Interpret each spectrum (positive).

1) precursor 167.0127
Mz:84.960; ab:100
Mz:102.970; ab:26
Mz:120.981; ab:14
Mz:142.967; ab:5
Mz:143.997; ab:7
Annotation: Likely inorganic or metal-containing ion. Confidence 0.80. Observed at 310 s.

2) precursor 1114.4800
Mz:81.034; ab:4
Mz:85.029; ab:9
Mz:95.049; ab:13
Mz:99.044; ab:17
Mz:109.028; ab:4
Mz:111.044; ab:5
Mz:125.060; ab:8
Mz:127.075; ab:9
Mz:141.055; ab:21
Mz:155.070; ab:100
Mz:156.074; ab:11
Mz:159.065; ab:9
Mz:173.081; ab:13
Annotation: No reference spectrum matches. Formula: undetermined. Low-mass fragments fit 173.081 C8H13O4+, 155.070 C8H11O3+, 141.055 C7H9O3+, 99.044 C5H7O2+, 95.049 C6H7O+. Observed at 317 s.

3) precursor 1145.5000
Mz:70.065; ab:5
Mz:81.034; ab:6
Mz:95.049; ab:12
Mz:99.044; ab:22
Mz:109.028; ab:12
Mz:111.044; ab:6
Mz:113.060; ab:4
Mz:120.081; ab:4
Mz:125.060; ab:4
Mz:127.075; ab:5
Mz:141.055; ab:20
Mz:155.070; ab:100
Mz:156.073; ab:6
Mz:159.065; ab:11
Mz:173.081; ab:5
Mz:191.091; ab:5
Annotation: Best ion formula, uncertain: C54H81O26+. Another ion of the same compound would help confirm this. Confidence 0.53. Observed at 316 s.

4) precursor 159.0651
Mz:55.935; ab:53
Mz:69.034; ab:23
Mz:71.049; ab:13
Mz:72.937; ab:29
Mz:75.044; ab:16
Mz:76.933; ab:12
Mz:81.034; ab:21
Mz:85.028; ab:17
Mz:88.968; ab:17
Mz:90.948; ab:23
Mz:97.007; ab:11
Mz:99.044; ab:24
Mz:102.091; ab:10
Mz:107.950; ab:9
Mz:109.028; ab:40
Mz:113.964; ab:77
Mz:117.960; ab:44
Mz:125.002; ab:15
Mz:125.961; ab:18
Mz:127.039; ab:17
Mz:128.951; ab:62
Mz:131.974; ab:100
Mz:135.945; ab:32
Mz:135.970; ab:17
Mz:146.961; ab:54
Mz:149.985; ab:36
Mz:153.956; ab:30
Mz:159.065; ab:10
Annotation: Best ion formula, uncertain: C7H11O4+. Much of the strong signal is not assigned to this ion. Observed at 309 s.

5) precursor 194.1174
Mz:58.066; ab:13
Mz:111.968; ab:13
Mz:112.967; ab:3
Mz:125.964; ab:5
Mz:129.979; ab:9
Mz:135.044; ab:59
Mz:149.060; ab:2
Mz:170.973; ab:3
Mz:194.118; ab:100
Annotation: Likely formula C11H16NO2 ([M]+, ion C11H16NO2+). This scan alone may not settle the call. Confidence 0.76. Observed at 311 s.
Possible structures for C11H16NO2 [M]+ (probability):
- (4-carboxyphenyl)methyl-trimethylazanium, C[N+](C)(C)Cc1ccc(C(=O)O)cc1 (43%)
- (3-carboxyphenyl)methyl-trimethylazanium, C[N+](C)(C)Cc1cccc(C(=O)O)c1 (3%)
- not listed (54%)

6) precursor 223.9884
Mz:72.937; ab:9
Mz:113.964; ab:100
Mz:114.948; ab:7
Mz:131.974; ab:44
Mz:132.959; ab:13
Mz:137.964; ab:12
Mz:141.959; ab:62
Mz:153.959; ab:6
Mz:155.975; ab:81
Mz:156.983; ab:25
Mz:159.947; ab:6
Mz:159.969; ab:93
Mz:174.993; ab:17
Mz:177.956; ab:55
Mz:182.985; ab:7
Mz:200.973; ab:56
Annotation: Likely inorganic or metal-containing ion. Confidence 0.80. Observed at 313 s.

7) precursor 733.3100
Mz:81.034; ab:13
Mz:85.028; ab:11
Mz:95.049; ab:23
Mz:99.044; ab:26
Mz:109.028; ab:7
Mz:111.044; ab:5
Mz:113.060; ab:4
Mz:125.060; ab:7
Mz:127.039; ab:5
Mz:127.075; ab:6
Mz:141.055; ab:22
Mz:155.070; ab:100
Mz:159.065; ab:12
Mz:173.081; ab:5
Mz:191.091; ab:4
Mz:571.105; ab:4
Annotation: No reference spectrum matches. Ranked ion formulas (unconfirmed): C30H53O20+ (91% of fragment height); C28H54NaO20+ (91% of fragment height). Low-mass fragments fit 155.070 C8H11O3+, 141.055 C7H9O3+, 99.044 C5H7O2+, 95.049 C6H7O+, 81.034 C5H5O+. Observed at 312 s.

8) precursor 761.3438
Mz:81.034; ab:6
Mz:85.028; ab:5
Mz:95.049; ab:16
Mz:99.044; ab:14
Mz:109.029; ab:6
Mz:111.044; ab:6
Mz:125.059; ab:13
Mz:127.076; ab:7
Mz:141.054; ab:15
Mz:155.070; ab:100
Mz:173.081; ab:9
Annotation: Best ion formula, uncertain: C32H57O20+. Another ion of the same compound would help confirm this. Confidence 0.54. Observed at 314 s.

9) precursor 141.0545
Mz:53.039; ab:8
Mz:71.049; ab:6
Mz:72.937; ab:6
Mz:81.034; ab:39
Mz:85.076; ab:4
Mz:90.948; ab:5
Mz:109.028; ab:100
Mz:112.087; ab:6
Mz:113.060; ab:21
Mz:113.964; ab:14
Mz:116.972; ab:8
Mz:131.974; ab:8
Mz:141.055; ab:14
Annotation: Likely formula C7H8O3 ([M+H]+, ion C7H9O3+). Confidence 0.81. Observed at 319 s.

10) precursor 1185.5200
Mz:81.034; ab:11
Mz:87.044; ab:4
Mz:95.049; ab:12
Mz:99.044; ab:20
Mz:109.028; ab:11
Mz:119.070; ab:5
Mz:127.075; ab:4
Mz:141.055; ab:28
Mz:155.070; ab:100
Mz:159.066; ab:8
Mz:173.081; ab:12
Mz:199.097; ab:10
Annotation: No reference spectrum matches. Formula: undetermined. Low-mass fragments fit 173.081 C8H13O4+, 155.070 C8H11O3+, 141.055 C7H9O3+, 99.044 C5H7O2+, 95.049 C6H7O+. Observed at 319 s.

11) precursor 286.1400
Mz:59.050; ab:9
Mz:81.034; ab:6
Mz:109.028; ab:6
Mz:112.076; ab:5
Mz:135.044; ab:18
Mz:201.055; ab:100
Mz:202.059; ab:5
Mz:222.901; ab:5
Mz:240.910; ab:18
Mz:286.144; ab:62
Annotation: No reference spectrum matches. Formula: undetermined. Low-mass fragments fit 109.028 C6H5O2+, 81.034 C5H5O+, 59.050 C3H7O+. Observed at 318 s.

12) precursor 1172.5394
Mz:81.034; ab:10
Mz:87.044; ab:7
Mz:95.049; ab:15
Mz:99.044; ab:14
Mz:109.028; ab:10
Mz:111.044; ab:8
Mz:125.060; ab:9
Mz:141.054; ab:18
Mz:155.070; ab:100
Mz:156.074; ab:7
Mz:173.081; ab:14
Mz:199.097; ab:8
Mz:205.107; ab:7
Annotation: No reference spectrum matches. Formula: undetermined. Low-mass fragments fit 155.070 C8H11O3+, 141.054 C7H9O3+, 109.028 C6H5O2+, 99.044 C5H7O2+, 95.049 C6H7O+. Observed at 314 s.

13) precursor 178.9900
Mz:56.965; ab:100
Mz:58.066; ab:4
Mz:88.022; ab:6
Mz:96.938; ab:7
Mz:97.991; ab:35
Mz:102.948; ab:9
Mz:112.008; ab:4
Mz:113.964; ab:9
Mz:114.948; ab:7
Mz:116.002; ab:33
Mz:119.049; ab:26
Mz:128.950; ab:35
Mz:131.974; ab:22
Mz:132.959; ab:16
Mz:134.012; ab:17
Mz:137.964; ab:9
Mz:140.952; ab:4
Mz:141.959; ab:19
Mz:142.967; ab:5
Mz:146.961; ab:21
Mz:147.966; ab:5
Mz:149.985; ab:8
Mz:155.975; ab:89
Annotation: Likely inorganic or metal-containing ion. Confidence 0.80. Observed at 316 s.

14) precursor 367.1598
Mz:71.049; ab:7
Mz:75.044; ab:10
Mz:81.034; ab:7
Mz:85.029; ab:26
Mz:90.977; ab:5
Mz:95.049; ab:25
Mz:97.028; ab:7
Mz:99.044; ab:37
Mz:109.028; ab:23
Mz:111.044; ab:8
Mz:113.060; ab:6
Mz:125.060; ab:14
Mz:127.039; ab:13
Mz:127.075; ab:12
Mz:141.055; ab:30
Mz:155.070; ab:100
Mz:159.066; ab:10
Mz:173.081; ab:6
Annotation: Best ion formula, uncertain: C15H27O10+. Confidence 0.88. Observed at 319 s.

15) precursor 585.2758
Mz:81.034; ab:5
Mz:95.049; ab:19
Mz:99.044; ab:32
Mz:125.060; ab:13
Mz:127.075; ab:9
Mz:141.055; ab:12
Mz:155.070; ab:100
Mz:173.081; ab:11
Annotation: Best ion formula, uncertain: C25H45O15+. Confidence 0.77. Observed at 318 s.

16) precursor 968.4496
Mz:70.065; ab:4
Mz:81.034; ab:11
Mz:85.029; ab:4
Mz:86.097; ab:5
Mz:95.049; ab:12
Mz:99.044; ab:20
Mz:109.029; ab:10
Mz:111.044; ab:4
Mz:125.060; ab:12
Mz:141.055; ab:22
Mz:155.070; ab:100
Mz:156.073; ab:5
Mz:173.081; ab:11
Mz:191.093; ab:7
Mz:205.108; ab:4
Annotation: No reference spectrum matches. Formula: undetermined. Low-mass fragments fit 155.070 C8H11O3+, 141.055 C7H9O3+, 125.060 C7H9O2+, 99.044 C5H7O2+, 95.049 C6H7O+. Observed at 308 s.

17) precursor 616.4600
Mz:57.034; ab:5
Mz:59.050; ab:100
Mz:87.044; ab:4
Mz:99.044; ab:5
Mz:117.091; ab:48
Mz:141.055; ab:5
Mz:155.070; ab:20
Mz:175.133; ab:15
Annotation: Likely PPG (10), CC(O)COC(C)COC(C)COC(C)COC(C)COC(C)COC(C)COC(C)COC(C)COC(C)CO (C30H62O11, [M+NH4]+). Class: Organooxygen compounds. Confidence 0.80. Observed at 309 s.
Possible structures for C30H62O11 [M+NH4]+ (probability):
- PPG (10), CC(O)COC(C)COC(C)COC(C)COC(C)COC(C)COC(C)COC(C)COC(C)COC(C)CO (80%)
- CC(O)COC(C)COC(C)COC(C)COC(C)COCC(C)OCC(C)OCC(C)OCC(C)OCC(C)O (6%)
- not listed (14%)

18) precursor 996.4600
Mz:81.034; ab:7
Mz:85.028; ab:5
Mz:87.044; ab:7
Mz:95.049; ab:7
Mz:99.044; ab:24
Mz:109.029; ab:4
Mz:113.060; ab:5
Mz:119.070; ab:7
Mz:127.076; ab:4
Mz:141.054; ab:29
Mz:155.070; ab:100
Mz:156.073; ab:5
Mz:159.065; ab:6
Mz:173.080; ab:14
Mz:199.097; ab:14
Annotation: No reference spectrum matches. Formula: undetermined. Low-mass fragments fit 155.070 C8H11O3+, 119.070 C5H11O3+, 99.044 C5H7O2+, 95.049 C6H7O+, 87.044 C4H7O2+. Observed at 320 s.

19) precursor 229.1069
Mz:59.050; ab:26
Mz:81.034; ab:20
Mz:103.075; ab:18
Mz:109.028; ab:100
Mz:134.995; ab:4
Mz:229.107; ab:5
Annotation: Likely 5-[2-(2-methoxyethoxy)ethoxymethyl]furan-2-carbaldehyde, COCCOCCOCc1ccc(C=O)o1 (C11H16O5, [M+H]+). Confidence 0.76. Observed at 318 s.
Possible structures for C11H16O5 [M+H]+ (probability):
- 5-[2-(2-methoxyethoxy)ethoxymethyl]furan-2-carbaldehyde, COCCOCCOCc1ccc(C=O)o1 (76%)
- not listed (24%)

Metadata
Species: Homo sapiens
Mass spectrometer: Q Exactive
Preparation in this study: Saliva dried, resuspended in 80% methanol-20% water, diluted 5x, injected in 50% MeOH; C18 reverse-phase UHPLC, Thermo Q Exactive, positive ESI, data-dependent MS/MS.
Material: saliva
Time: 10:00 h
Extract: 80% methanol
Project: SEED - Saliva Dataset
Tags: saliva, human, SEED
